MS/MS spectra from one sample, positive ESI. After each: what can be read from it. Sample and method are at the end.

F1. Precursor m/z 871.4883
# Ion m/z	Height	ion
344.1803	100	C15H26N3O6+
227.1019	46	C10H15N2O4+
217.1327	22	C13H17N2O+
245.1277	21	C14H17N2O2+
457.2637	21
326.1697	19	C15H24N3O5+
588.3007	14	C29H42N5O8+
229.1538	13	C11H21N2O3+
213.1591	10	C11H21N2O2+
491.2482	10
245.1121	9	C10H17N2O5+
471.2218	9
316.1647	8	C17H22N3O3+
199.1069	7	C9H15N2O3+
345.1835	7
169.0966	7	C8H13N2O2+
211.1433	6	C11H19N2O2+
120.0803	6	C8H10N+
659.3375	6	C32H47N6O9+
244.1279	5	C10H18N3O4+
183.1485	5	C10H19N2O+
284.1960	5	C14H26N3O3+
-> Likely formula C43H66N8O11 ([M+H]+, ion C43H67N8O11+). (p = 0.72). tR 494 s.

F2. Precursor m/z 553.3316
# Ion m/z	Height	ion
244.1283	100	C10H18N3O4+
229.1539	90	C11H21N2O3+
326.2064	88	C16H28N3O4+
70.0649	42	C4H8N+
211.1434	34	C11H19N2O2+
212.1022	27	C9H14N3O3+
325.1860	21	C15H25N4O4+
440.2487	21	C20H34N5O6+ (C6H11NO lost)
553.3325	18	C26H45N6O7+ precursor
183.1485	18	C10H19N2O+
87.0549	15	C3H7N2O+
200.1386	13	C9H18N3O2+
86.0961	12	C5H12N+
72.0805	12	C4H10N+
343.1964	11	C15H27N4O5+
147.0759	10	C5H11N2O3+
327.2096	9
309.1418	7
245.1320	6
230.1573	6
326.1715	6
228.1336	5	C10H18N3O3+
-> Likely formula C26H44N6O7 ([M+H]+, ion C26H45N6O7+). (p = 0.87). tR 473 s.
Possible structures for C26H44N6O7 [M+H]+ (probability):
CC(C)CC(N)C(=O)N1CCCC1C(=O)NC(C(=O)N1CCCC1C(=O)NC(CCC(N)=O)C(=O)O)C(C)C, p=30%
CCC(C)C(N)C(=O)N1CCCC1C(=O)NC(C(=O)N1CCCC1C(=O)NC(CCC(N)=O)C(=O)O)C(C)C (in silico), p=3%
none of these, p=67%

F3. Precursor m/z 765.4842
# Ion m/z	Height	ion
244.1284	100	C10H18N3O4+
213.1593	17	C11H21N2O2+
169.1329	13	C9H17N2O+
310.2112	13	C16H28N3O3+
244.1633	13
86.0961	9	C5H12N+
197.1280	8	C10H17N2O2+
147.0759	8	C5H11N2O3+
357.2124	7
211.1437	6	C11H19N2O2+
440.2475	6
226.1178	5	C10H16N3O3+
217.1335	5	C13H17N2O+
326.2431	5	C17H32N3O3+
245.1319	4
229.1545	4	C11H21N2O3+
409.2789	4
-> Likely formula C37H64N8O9 ([M+H]+, ion C37H65N8O9+). (p = 0.74). tR 479 s.

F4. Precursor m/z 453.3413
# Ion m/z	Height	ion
453.3418	100	C24H45N4O4+ precursor
435.3313	43	C24H43N4O3+ (H2O lost)
70.0648	12	C4H8N+
209.1641	8	C12H21N2O+
210.1481	8	C12H20NO2+
336.2270	8	C18H30N3O3+ (C6H15NO lost)
436.3346	8
215.1382	6	C10H19N2O3+
226.1906	4	C12H24N3O+
340.2218	4	C17H30N3O4+ (C7H15N lost)
326.2791	4	C18H36N3O2+ (C6H9NO2 lost)
86.0961	4	C5H12N+
239.1748	3	C13H23N2O2+
100.1116	3	C6H14N+
211.1796	2	C12H23N2O+
72.0805	2	C4H10N+
116.0700	2	C5H10NO2+
-> [M+H]+ of C24H44N4O4; a weak lead is O=C1CCCCC(=O)NCCCCCCNC(=O)CCCCC(=O)NCCCCCCN1 or something close to it. (p = 0.52). tR 497 s.
Possible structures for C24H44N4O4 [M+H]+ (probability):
O=C1CCCCC(=O)NCCCCCCNC(=O)CCCCC(=O)NCCCCCCN1, p=21%
O=C1CCCCCNC(=O)CCCCCNC(=O)CCCCCNC(=O)CCCCCN1, p=5%
none of these, p=74%

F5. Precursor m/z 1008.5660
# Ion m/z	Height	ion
680.3947	100
567.3114	77
468.2434	54
581.3270	45
652.4001	35
226.1178	33	C10H16N3O3+
339.2014	31	C16H27N4O4+
779.4623	23
438.2694	20
230.1127	19	C9H16N3O4+
681.3978	19
325.1858	16	C15H25N4O4+
751.4678	12
568.3144	11
539.3167	10
553.3326	8
197.1277	7	C10H17N2O2+
582.3301	7
410.2748	7
455.2848	7
549.3011	6
356.2161	6	C17H30N3O5+
-> [M+H]+ of C46H77N11O14; a weak lead is CCC(C)C(NC(=O)C(CCC(=O)O)NC(=O)C(CC(C)C)NC(=O)C(CCC(N)=O)NC(=O)C1CCCN1C(=O)C(N)C(C)C)C(=O)NC(C(=O)N1CCCC1C(=O)NC(CC(N)=O)C(=O)O)C(C)C or something close to it. (p = 0.51). tR 473 s.
Possible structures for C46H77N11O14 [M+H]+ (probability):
CCC(C)C(NC(=O)C(CCC(=O)O)NC(=O)C(CC(C)C)NC(=O)C(CCC(N)=O)NC(=O)C1CCCN1C(=O)C(N)C(C)C)C(=O)NC(C(=O)N1CCCC1C(=O)NC(CC(N)=O)C(=O)O)C(C)C, p=26%
none of these, p=74%

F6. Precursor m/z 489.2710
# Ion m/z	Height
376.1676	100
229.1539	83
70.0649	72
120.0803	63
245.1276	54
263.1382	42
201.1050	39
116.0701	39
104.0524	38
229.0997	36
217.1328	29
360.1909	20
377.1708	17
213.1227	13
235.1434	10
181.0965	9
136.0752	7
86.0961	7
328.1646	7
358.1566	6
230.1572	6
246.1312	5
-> Fragments with one fitting formula: 136.0752 C8H10NO+, 120.0803 C8H10N+, 116.0701 C5H10NO2+, 86.0961 C5H12N+, 70.0649 C4H8N+. Formula: undetermined. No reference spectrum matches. tR 489 s.

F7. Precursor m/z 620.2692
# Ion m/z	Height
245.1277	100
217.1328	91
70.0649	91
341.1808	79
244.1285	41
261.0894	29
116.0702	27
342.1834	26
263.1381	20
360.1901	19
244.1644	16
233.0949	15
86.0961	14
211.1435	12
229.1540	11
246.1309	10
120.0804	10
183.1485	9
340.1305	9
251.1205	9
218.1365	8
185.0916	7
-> Fragments with one fitting formula: 120.0804 C8H10N+, 116.0702 C5H10NO2+, 86.0961 C5H12N+, 70.0649 C4H8N+. Formula: undetermined. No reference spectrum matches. tR 493 s.

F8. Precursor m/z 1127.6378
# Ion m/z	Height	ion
928.4971	100
584.3240	58
585.3266	45
929.4984	41
927.4962	35
583.3213	35
456.2664	20
783.4630	17
342.1796	17	C19H24N3O3+
455.2635	16
684.3949	14
683.3920	14
343.1829	13
344.1811	12
782.4601	11
556.3317	11
457.2691	10
473.2924	10
120.0802	10	C8H10N+
586.3298	9
829.4307	9
555.3297	9
-> Tentative composition C52H88N12NaO14+. This ion alone may not settle the call. (p = 0.70). tR 493 s.

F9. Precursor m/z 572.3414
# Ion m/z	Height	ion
473.2739	100	C25H37N4O5+ (C5H9NO lost)
70.0649	57	C4H8N+
169.1329	46	C9H17N2O+
197.1277	39	C10H17N2O2+
376.2218	22	C20H30N3O4+ (C10H16N2O2 lost)
474.2768	19
263.1382	15	C14H19N2O3+
245.1275	13	C14H17N2O2+
72.0805	12	C4H10N+
217.1327	11	C13H17N2O+
211.1434	11	C11H19N2O2+
279.1695	8	C15H23N2O3+
126.0545	7	C6H8NO2+
342.1801	6	C19H24N3O3+
360.1906	6	C19H26N3O4+
120.0803	5	C8H10N+
86.0961	5	C5H12N+
229.1537	5	C11H21N2O3+
195.1123	4	C10H15N2O2+
183.1486	4	C10H19N2O+
-> [M+H]+ of C30H45N5O6; a weak lead is CC(C)CC(NC(=O)C(Cc1ccccc1)NC(=O)C1CCCN1C(=O)C1CCCN1C(=O)C(N)C(C)C)C(=O)O or something close to it. (p = 0.60). tR 488 s.
Possible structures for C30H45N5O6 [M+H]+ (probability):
CC(C)CC(NC(=O)C(Cc1ccccc1)NC(=O)C1CCCN1C(=O)C1CCCN1C(=O)C(N)C(C)C)C(=O)O, p=60%
none of these, p=40%

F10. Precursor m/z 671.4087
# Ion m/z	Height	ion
473.2740	100	C25H37N4O5+ (C10H18N2O2 lost)
376.2218	19	C20H30N3O4+
360.1904	18	C19H26N3O4+
474.2771	15
263.1382	9	C14H19N2O3+
245.1273	8	C14H17N2O2+
279.1694	6	C15H23N2O3+
342.1802	5	C19H24N3O3+
120.0803	5	C8H10N+
-> [M+H]+ of C35H54N6O7; a weak lead is CC(C)CC(NC(=O)C(Cc1ccccc1)NC(=O)C1CCCN1C(=O)C1CCCN1C(=O)C(NC(=O)C(N)C(C)C)C(C)C)C(=O)O or something close to it. Likely class: Polypeptides. (p = 0.58). tR 492 s.
Possible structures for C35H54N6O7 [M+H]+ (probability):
CC(C)CC(NC(=O)C(Cc1ccccc1)NC(=O)C1CCCN1C(=O)C1CCCN1C(=O)C(NC(=O)C(N)C(C)C)C(C)C)C(=O)O, p=58%
CCC(C)C(NC(=O)C(Cc1ccccc1)NC(=O)C1CCCN1C(=O)C1CCCN1C(=O)C(NC(=O)C(N)C(C)C)C(C)C)C(=O)O (in silico), p=5%
none of these, p=37%

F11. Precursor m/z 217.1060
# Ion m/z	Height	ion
173.0802	100	C8H13O4+ (C2H4O lost)
217.1064	80	C10H17O5+ precursor
155.0697	77	C8H11O3+ (C2H6O2 lost)
111.0436	49	C6H7O2+ (C4H10O3 lost)
170.1534	46
199.1475	41
89.0594	20	C4H9O2+ (C6H8O3 lost)
129.0542	19	C6H9O3+ (C4H8O2 lost)
90.0546	17
101.0593	16	C5H9O2+ (C5H8O3 lost)
157.1005	15
159.1162	14
71.0489	14	C4H7O+ (C6H10O4 lost)
105.0695	13	C8H9+ (C2H8O5 lost)
57.0697	13	C4H9+ (C6H8O5 lost)
119.0852	12	C9H11+ (CH6O5 lost)
72.0441	11
143.0850	11
145.1006	11
199.0960	9	C10H15O4+ (H2O lost)
73.0645	9	C4H9O+ (C6H8O4 lost)
107.0851	8	C8H11+ (C2H6O5 lost)
-> Likely formula C10H16O5 ([M+H]+, ion C10H17O5+). (p = 0.78). tR 469 s.
Possible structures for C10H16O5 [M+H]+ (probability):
Lactone G (AA-DEG), O=C1CCCCC(=O)OCCOCCO1, p=21%
none of these, p=79%

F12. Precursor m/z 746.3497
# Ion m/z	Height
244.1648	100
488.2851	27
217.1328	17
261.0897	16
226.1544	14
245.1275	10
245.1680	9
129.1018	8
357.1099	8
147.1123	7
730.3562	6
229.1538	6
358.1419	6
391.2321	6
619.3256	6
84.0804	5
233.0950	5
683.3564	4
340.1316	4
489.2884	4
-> Fragments with one fitting formula: 147.1123 C6H15N2O2+, 129.1018 C6H13N2O+. Formula: undetermined. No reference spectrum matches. tR 492 s.

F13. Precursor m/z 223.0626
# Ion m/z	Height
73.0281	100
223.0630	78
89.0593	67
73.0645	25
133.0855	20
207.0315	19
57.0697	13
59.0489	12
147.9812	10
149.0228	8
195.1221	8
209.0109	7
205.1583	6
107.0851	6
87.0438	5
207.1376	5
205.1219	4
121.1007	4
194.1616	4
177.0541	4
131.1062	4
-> Fragments with one fitting formula: 133.0855 C6H13O3+, 107.0851 C8H11+, 89.0593 C4H9O2+, 87.0438 C4H7O2+, 73.0645 C4H9O+, 73.0281 C3H5O2+, 59.0489 C3H7O+, 57.0697 C4H9+. Formula: undetermined. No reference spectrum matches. tR 471 s.

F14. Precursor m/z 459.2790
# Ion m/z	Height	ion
86.0961	100	C5H12N+
360.1904	80	C19H26N3O4+ (C2H13NO3 lost)
70.0649	69	C4H8N+
169.1329	53	C9H17N2O+
263.1382	42
197.1278	37	C10H17N2O2+
215.1019	33	C9H15N2O4+
72.0805	26	C4H10N+
245.1852	25	C12H25N2O3+
201.1227	22	C9H17N2O3+
229.1176	16	C10H17N2O4+
361.1933	11
187.1069	9	C8H15N2O3+
126.0544	7	C6H8NO2+
328.1859	6	C15H26N3O5+ (C6H13NO2 lost)
264.1418	5
87.0994	4
-> Likely formula C21H38N4O7 ([M+H]+, ion C21H39N4O7+). (p = 0.84). tR 492 s.

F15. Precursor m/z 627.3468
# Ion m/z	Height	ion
383.2275	100	C18H31N4O5+
229.1539	89	C11H21N2O3+
286.1752	35	C13H24N3O4+
70.0649	19	C4H8N+
245.1276	17	C14H17N2O2+
360.1906	16	C19H26N3O4+
217.1326	14	C13H17N2O+
155.0810	13	C7H11N2O2+
530.2953	11	C27H40N5O6+ (C5H7NO lost)
384.2307	10
337.2223	9	C17H29N4O3+
263.1381	7	C14H19N2O3+
252.1336	6	C12H18N3O3+
365.2169	5	C18H29N4O4+
270.1440	5	C12H20N3O4+
399.2018	5	C21H27N4O4+
627.3467	4	C32H47N6O7+ precursor
230.1574	4
-> Likely Isoleucine, L-prolyl-phenylalanyl-prolylglycyl-prolyl-, CCC(C)C(NC(=O)C1CCCN1C(=O)CNC(=O)C1CCCN1C(=O)C(Cc1ccccc1)NC(=O)C1CCCN1)C(=O)O or a close isomer (C32H46N6O7, [M+H]+). (p = 0.70). tR 487 s.
Possible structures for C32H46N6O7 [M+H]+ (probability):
Isoleucine, L-prolyl-phenylalanyl-prolylglycyl-prolyl-, CCC(C)C(NC(=O)C1CCCN1C(=O)CNC(=O)C1CCCN1C(=O)C(Cc1ccccc1)NC(=O)C1CCCN1)C(=O)O, p=70%
CC(C)CC(NC(=O)C1CCCN1C(=O)CNC(=O)C1CCCN1C(=O)C(Cc1ccccc1)NC(=O)C1CCCN1)C(=O)O (in silico), p=3%
none of these, p=27%

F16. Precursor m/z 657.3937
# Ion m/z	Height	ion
360.1906	100	C19H26N3O4+
263.1382	32	C14H19N2O3+
199.1434	12	C10H19N2O2+
361.1938	10
70.0649	7	C4H8N+
197.1278	5	C10H17N2O2+
-> Likely CC(C)C(N)C(=O)NC(C(=O)NC(C(=O)N1CCCC1C(=O)N1CCCC1C(=O)NC(Cc1ccccc1)C(=O)O)C(C)C)C(C)C or a close isomer (C34H52N6O7, [M+H]+). (p = 0.72). tR 487 s.
Possible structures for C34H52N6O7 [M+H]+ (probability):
CC(C)C(N)C(=O)NC(C(=O)NC(C(=O)N1CCCC1C(=O)N1CCCC1C(=O)NC(Cc1ccccc1)C(=O)O)C(C)C)C(C)C, p=72%
none of these, p=28%

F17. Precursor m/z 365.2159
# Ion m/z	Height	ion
87.0437	100	C4H7O2+
101.0592	25	C5H9O2+
59.0489	20	C3H7O+
70.0648	9
115.0750	6	C6H11O2+
-> Tentative composition C17H33O8+. This ion alone may not settle the call. (p = 0.72). tR 469 s.

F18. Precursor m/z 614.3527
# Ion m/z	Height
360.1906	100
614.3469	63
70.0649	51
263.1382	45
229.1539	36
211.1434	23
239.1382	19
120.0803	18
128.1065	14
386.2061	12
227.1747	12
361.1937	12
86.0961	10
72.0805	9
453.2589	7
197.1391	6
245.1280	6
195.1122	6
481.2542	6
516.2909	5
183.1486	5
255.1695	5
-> Fragments with one fitting formula: 128.1065 C7H14NO+, 120.0803 C8H10N+, 86.0961 C5H12N+, 72.0805 C4H10N+, 70.0649 C4H8N+. Formula: undetermined. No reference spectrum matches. tR 496 s.

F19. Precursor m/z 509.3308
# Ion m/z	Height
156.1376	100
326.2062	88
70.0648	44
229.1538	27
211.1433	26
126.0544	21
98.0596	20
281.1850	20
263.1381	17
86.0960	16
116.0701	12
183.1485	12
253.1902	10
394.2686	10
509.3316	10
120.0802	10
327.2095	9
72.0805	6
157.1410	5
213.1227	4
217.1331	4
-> Fragments with one fitting formula: 156.1376 C9H18NO+, 126.0544 C6H8NO2+, 120.0802 C8H10N+, 116.0701 C5H10NO2+, 98.0596 C5H8NO+, 86.0960 C5H12N+, 72.0805 C4H10N+, 70.0648 C4H8N+. Candidate ion formulas, none certain: C26H45N4O6+ (score 0.13, explains 94%). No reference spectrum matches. tR 495 s.

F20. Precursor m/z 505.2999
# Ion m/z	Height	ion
229.1539	100	C11H21N2O3+
70.0649	40	C4H8N+
249.1590	12	C14H21N2O2+
86.0961	10	C5H12N+
136.0752	10	C8H10NO+
230.1575	8
183.1486	5	C10H19N2O+
211.1434	5	C11H19N2O2+
-> [M+H]+ of C26H40N4O6; a weak lead is CCC(C)C(NC(=O)C1CCCN1C(=O)C(NC(=O)C(N)Cc1ccc(O)cc1)C(C)CC)C(=O)O or something close to it. (p = 0.53). tR 489 s.

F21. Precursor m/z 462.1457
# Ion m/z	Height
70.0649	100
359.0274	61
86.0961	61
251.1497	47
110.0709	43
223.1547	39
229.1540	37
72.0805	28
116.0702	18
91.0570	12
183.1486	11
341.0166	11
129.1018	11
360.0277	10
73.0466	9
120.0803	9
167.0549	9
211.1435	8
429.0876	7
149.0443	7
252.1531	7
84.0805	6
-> Fragments with one fitting formula: 149.0443 C5H9O5+, 129.1018 C6H13N2O+, 120.0803 C8H10N+, 116.0702 C5H10NO2+, 110.0709 C5H8N3+, 86.0961 C5H12N+, 84.0805 C5H10N+, 72.0805 C4H10N+, 70.0649 C4H8N+. Formula: undetermined. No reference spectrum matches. tR 472 s.

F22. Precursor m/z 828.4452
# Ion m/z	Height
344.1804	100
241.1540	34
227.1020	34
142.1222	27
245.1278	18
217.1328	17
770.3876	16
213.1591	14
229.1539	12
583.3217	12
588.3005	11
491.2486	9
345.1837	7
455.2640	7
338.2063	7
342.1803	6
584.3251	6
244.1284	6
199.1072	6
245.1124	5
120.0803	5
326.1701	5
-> Fragments with one fitting formula: 142.1222 C8H16NO+, 120.0803 C8H10N+. Formula: undetermined. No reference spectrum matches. tR 492 s.

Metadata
Organism: Archangium primigenium
MS platform: Orbitrap Fusion
Method: Orbitrap Fusion
Project: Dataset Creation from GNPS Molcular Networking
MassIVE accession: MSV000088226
